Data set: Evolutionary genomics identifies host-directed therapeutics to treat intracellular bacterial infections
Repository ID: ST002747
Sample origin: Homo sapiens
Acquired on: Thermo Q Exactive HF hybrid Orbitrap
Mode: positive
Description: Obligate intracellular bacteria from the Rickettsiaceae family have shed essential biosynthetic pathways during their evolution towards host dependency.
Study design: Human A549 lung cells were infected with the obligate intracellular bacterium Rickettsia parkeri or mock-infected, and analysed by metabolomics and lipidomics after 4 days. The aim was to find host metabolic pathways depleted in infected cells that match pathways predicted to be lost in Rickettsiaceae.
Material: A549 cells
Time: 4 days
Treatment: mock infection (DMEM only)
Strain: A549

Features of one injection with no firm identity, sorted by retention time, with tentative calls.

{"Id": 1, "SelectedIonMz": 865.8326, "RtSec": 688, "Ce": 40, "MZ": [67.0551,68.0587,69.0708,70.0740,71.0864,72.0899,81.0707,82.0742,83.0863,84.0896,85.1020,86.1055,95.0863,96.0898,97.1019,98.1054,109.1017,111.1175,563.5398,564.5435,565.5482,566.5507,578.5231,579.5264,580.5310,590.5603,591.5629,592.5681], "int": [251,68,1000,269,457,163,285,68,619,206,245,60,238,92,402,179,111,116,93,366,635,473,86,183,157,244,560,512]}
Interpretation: Low-mass fragments fit 111.1175 C8H15+, 109.1017 C8H13+, 97.1019 C7H13+, 95.0863 C7H11+, 85.1020 C6H13+, 83.0863 C6H11+, 81.0707 C6H9+, 71.0864 C5H11+, 69.0708 C5H9+, 67.0551 C5H7+.

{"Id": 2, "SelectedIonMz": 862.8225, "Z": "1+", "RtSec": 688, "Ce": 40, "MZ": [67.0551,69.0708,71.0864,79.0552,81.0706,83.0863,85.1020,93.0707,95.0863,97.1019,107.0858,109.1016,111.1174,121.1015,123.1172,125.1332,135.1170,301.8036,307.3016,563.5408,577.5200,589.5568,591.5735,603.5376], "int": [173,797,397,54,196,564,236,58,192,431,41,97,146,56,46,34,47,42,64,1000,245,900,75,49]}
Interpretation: Composition C55H108NO5+; not identified further. Likely class: Glycerolipids.
Peak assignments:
- 591.5735 C39H75O3+
- 307.3016 C21H39O+
- 135.1170 C10H15+
- 123.1172 C9H15+
- 121.1015 C9H13+
- 111.1174 C8H15+
- 109.1016 C8H13+
- 107.0858 C8H11+
- 97.1019 C7H13+
- 95.0863 C7H11+
- 93.0707 C7H9+
- 85.1020 C6H13+
- 83.0863 C6H11+
- 81.0706 C6H9+
- 79.0552 C6H7+
- 71.0864 C5H11+
- 69.0708 C5H9+
- 67.0551 C5H7+

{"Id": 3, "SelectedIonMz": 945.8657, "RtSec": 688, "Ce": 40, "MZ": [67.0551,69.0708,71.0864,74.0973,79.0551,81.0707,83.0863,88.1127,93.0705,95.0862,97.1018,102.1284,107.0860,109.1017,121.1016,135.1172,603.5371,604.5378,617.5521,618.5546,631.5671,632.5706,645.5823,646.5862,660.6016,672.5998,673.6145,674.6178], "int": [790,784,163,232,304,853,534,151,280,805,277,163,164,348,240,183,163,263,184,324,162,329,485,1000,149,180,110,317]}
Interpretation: Composition C60H114NO6+; not identified further. Likely class: Glycerolipids. What was isolated is the M+1 isotope of that ion.
